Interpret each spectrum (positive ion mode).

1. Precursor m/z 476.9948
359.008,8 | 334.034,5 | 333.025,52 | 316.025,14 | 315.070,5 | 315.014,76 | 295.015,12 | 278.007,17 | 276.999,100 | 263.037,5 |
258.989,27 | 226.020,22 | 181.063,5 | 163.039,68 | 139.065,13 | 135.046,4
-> Tentatively Sitaxsentan, Cc1cc2c(cc1CC(=O)c1sccc1S(=O)(=O)Nc1onc(C)c1Cl)OCO2 (C18H15ClN2O6S2, [M+Na]+). RT 1.6 min.
Peak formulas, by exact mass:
  315.070 = C17H15O4S+
  163.039 = C9H7O3+
Ranked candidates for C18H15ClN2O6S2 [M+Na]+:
  Sitaxsentan, Cc1cc2c(cc1CC(=O)c1sccc1S(=O)(=O)Nc1onc(C)c1Cl)OCO2, p=55%
  other, p=45%

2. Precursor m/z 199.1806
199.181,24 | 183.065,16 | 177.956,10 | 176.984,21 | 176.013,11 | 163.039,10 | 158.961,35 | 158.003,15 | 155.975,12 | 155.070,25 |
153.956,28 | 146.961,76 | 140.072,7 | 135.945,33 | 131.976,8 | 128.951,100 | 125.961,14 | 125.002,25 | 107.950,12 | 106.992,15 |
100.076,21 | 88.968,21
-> Tentative composition C11H23N2O+. This spectrum alone may not be enough to confirm it. Some main peaks are unassigned, so the spectrum may be mixed. RT 1.6 min.

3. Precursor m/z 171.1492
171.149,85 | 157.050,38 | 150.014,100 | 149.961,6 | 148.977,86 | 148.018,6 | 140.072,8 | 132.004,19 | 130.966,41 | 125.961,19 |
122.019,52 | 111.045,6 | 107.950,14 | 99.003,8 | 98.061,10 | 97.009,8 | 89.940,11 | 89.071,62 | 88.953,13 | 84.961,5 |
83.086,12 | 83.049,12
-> Tentative composition C9H19N2O+. This spectrum alone may not be enough to confirm it. Some main peaks are unassigned, so the spectrum may be mixed. RT 1.6 min.

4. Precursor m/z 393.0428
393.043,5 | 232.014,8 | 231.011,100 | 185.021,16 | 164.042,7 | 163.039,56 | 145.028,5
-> Tentatively 2-O-Caffeoylhydroxycitric acid, O=C(O)CC(O)(C(=O)O)C(OC(=O)C=Cc1ccc(O)c(O)c1)C(=O)O (C15H14O11, [M+Na]+). RT 1.6 min.
Peak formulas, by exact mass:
  393.043 = C15H14NaO11+ precursor
  231.011 = C6H8NaO8+
  185.021 = C9H6NaO3+
  163.039 = C9H7O3+
  145.028 = C9H5O2+
Ranked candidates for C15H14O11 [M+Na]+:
  2-O-Caffeoylhydroxycitric acid, O=C(O)CC(O)(C(=O)O)C(OC(=O)C=Cc1ccc(O)c(O)c1)C(=O)O, p=59%
  other, p=41%

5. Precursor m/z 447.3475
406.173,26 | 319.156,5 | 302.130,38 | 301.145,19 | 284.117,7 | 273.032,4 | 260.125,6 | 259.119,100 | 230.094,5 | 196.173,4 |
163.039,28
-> Tentative composition C28H47O4+. Some main peaks are unassigned, so the spectrum may be mixed. RT 1.6 min.

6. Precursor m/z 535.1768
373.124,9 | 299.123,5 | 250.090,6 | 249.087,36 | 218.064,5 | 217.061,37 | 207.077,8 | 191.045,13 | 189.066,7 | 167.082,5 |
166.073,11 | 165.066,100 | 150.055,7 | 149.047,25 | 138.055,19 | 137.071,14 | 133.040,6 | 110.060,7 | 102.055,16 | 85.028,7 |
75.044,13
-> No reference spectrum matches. No formula scored well. By mass alone: 102.055 C4H8NO2+, 85.028 C4H5O2+, 75.044 C3H7O2+. RT 1.6 min.

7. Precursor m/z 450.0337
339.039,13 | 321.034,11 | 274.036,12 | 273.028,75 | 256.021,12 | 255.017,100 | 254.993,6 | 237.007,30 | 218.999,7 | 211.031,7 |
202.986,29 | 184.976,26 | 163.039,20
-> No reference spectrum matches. Tentative formulas, best first: C15H16NO13S+ (96% of fragment height). RT 1.6 min.

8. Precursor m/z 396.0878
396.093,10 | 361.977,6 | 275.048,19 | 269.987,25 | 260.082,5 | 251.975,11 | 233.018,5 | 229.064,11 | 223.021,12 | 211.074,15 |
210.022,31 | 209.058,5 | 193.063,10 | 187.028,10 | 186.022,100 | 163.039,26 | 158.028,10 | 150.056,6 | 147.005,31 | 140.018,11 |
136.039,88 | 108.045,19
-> Tentative composition C15H19NNaO10+. A better scan would help confirm this. RT 1.6 min.
Peak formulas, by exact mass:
  396.093 = C15H19NNaO10+ precursor
  223.021 = C8H8NaO6+
  210.022 = C3H9NNaO8+
  193.063 = C12H10NaO+
  163.039 = C9H7O3+
  147.005 = C6H4NaO3+
  136.039 = C7H6NO2+
  108.045 = C6H6NO+

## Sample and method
Species: Zea mays with Bacillus subtilis
Acquired on: Q-Exactive
Preparation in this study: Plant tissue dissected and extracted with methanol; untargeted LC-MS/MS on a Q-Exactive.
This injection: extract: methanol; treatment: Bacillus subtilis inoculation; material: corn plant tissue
Title: Corn-Bacillus Interaction V
